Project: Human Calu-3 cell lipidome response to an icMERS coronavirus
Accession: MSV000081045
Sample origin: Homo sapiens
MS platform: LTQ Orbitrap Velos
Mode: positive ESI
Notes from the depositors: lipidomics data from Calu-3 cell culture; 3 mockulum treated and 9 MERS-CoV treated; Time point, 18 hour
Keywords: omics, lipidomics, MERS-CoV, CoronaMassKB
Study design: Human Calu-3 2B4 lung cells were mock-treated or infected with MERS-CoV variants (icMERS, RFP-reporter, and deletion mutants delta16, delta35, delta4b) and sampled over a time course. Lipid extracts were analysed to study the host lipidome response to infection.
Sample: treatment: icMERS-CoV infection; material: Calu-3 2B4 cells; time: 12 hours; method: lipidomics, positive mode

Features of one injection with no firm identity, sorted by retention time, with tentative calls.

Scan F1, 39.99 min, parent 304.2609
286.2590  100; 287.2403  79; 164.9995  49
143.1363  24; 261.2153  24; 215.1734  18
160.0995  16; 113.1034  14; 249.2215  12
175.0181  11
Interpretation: The ion is C18H35NNaO+. Another ion of the same compound would help confirm this. Much of the strong signal is not assigned to this ion.

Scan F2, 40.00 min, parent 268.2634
268.2635  100 = C17H34NO+ (precursor); 251.2372  19 = C17H31O+ loss of NH3; 233.2266  17 = C17H29+ loss of H2O + NH3
227.9257  5; 97.1009  5 = C7H13+; 114.0912  4 = C6H12NO+
135.1170  3 = C10H15+; 128.1068  3 = C7H14NO+; 149.1324  3
95.0853  3 = C7H11+
Interpretation: A weak lead: FA 17:1 amide, C17H33NO, [M+H]+. (p = 0.61)

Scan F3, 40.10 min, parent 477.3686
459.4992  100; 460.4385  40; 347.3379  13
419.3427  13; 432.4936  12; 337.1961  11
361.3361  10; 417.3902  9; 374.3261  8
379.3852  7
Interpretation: Best ion formula, uncertain: C28H49N2O4+. A better scan would help confirm this.

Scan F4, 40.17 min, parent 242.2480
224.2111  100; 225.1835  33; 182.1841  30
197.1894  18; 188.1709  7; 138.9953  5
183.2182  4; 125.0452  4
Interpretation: Best ion formula, uncertain: C15H32NO+. A better scan would help confirm this. Much of the strong signal is not assigned to this ion.

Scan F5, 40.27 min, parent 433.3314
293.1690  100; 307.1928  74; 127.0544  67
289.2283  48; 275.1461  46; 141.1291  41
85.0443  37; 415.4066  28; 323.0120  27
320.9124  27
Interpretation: Best ion formula, uncertain: C27H45O4+. A better scan would help confirm this. Much of the strong signal is not assigned to this ion.

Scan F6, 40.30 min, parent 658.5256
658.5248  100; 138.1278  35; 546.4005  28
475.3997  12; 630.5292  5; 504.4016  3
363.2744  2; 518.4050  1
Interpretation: Formula candidates: C37H72NO8+ (91% of fragment height). The first would be C37H71NO8 as [M+H]+. If C37H72NO8+: assigned ions: 630.5292 C36H72NO7+, 546.4005 C29H56NO8+, 518.4050 C28H56NO7+, 475.3997 C27H55O6+, 363.2744 C19H39O6+, 138.1278 C9H16N+. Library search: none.

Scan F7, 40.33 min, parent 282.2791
282.2796  100 = C18H36NO+ (precursor); 247.2425  36 = C18H31+ loss of H2O + NH3; 265.2529  32 = C18H33O+ loss of NH3
97.1010  13 = C7H13+; 135.1171  12 = C10H15+; 114.0914  11 = C6H12NO+
149.1327  10 = C11H17+; 111.1168  9 = C8H15+; 128.1072  9 = C7H14NO+
95.0854  8 = C7H11+
Interpretation: A weak lead: FA 18:1 amide, C18H35NO, [M+H]+. (p = 0.61)

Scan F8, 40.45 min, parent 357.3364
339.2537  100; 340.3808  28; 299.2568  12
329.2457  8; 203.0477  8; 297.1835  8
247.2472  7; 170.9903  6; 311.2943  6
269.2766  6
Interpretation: Best ion formula, uncertain: C22H45O3+. A better scan would help confirm this. Much of the strong signal is not assigned to this ion.

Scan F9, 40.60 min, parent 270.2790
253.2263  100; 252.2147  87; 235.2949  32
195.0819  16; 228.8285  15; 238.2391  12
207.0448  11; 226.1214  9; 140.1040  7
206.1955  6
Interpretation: Best ion formula, uncertain: C17H36NO+. A better scan would help confirm this. Much of the strong signal is not assigned to this ion.

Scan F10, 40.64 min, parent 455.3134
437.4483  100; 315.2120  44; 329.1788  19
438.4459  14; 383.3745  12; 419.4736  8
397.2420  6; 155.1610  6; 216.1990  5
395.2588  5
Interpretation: Best ion formula, uncertain: C27H44NaO4+. A better scan would help confirm this.

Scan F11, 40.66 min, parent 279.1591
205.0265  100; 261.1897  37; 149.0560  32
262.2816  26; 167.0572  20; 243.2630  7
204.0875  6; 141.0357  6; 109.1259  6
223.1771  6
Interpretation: The ion is C16H23O4+. A better scan would help confirm this. Much of the strong signal is not assigned to this ion.

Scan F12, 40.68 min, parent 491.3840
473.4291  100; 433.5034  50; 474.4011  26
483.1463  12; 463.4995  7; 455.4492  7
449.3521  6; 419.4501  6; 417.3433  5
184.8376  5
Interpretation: Best ion formula, uncertain: C29H51N2O4+. A better scan would help confirm this.

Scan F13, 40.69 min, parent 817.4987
313.2737  100 = C19H37O3+; 385.2738  70 = C25H37O3+; 407.2552  70
505.2327  65 = C25H39NaO7P+; 120.9660  46; 433.2326  26 = C19H39NaO7P+
195.0026  13 = C3H9NaO6P+; 184.0728  13 = C9H12O4+•; 425.2642  6
487.2265  5
Interpretation: Best ion formula, uncertain: C44H75NaO10P+.

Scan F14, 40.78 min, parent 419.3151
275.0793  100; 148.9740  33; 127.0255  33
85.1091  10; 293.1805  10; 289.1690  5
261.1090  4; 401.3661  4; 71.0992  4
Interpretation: Best ion formula, uncertain: C26H43O4+. A better scan would help confirm this. Much of the strong signal is not assigned to this ion.

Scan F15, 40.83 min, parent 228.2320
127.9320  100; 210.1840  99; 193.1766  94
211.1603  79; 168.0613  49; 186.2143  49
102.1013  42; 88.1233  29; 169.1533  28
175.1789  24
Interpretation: Best ion formula, uncertain: C14H30NO+. A better scan would help confirm this. Much of the strong signal is not assigned to this ion.

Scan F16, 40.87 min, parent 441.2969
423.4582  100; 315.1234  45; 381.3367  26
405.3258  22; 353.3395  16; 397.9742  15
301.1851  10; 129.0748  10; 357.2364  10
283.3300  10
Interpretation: Best ion formula, uncertain: C26H42NaO4+. A better scan would help confirm this.

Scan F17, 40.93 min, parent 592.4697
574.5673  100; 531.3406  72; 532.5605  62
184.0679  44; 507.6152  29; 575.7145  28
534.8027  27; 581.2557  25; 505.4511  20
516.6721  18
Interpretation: Best ion formula, uncertain: C32H67NO6P+. Much of the strong signal is not assigned to this ion.

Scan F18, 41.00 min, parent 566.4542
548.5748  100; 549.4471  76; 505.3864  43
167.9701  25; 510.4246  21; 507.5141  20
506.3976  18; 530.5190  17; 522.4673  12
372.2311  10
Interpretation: The ion is C30H65NO6P+. A better scan would help confirm this.

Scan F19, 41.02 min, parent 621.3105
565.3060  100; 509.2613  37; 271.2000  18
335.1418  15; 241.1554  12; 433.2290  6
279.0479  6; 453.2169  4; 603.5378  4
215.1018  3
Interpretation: The ion is C33H51O7P2+. A better scan would help confirm this. Much of the strong signal is not assigned to this ion.

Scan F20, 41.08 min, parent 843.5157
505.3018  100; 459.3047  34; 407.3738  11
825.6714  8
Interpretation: Best ion formula, uncertain: C46H77NaO10P+. A better scan would help confirm this.

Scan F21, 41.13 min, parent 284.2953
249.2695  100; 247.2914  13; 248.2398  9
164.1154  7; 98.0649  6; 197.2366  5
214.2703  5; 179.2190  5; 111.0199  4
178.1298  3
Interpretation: Best ion formula, uncertain: C18H38NO+. A better scan would help confirm this. Much of the strong signal is not assigned to this ion.

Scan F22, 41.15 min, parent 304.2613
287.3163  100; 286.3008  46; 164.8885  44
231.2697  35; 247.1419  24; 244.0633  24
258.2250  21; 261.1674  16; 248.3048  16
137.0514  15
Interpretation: The ion is C18H35NNaO+. Another ion of the same compound would help confirm this. Much of the strong signal is not assigned to this ion.

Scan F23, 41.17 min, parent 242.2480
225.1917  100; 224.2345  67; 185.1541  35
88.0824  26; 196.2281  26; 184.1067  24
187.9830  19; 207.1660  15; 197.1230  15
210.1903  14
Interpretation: Best ion formula, uncertain: C15H32NO+. A better scan would help confirm this. Much of the strong signal is not assigned to this ion.

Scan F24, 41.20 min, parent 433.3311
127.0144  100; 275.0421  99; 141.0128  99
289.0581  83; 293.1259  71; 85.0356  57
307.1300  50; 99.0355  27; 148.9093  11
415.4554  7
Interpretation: Best ion formula, uncertain: C27H45O4+. A better scan would help confirm this. Much of the strong signal is not assigned to this ion.

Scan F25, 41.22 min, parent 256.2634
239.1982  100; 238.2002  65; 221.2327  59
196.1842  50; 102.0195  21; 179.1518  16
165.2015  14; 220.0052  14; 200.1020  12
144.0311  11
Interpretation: Best ion formula, uncertain: C16H34NO+. A better scan would help confirm this.

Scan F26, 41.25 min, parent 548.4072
376.3938  100 = C26H50N+; 394.4042  46 = C26H52NO+; 548.4072  24 = C29H59NO6P+ (precursor)
530.3965  23 = C29H57NO5P+ loss of H2O; 474.3707  13 = C26H53NO4P+ loss of C3H6O2; 155.0105  6 = C3H8O5P+
Interpretation: A weak lead: LPE O-24:2, C29H58NO6P, [M+H]+. A better scan would help confirm this. (p = 0.70)

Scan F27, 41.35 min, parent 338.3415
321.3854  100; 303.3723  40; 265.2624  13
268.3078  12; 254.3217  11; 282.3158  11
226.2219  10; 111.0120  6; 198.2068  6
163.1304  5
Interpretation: Best ion formula, uncertain: C22H44NO+. A better scan would help confirm this. Much of the strong signal is not assigned to this ion.

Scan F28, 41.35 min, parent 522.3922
350.3782  100 = C24H48N+; 368.3888  42 = C24H50NO+; 504.3815  19 = C27H55NO5P+ loss of H2O
522.3879  18 = C27H57NO6P+ (precursor); 448.3553  14 = C24H51NO4P+ loss of C3H6O2; 155.0104  5 = C3H8O5P+
Interpretation: A weak lead: LPE O-22:1, C27H56NO6P, [M+H]+. (p = 0.91)

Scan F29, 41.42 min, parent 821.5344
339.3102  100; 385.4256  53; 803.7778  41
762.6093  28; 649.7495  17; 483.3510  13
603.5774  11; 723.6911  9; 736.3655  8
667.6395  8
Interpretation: Best ion formula, uncertain: C46H78O10P+. A better scan would help confirm this. Much of the strong signal is not assigned to this ion.

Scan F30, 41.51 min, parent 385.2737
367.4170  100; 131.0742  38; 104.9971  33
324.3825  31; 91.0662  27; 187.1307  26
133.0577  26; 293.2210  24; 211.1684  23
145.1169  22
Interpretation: The ion is C25H37O3+. A better scan would help confirm this. Much of the strong signal is not assigned to this ion.
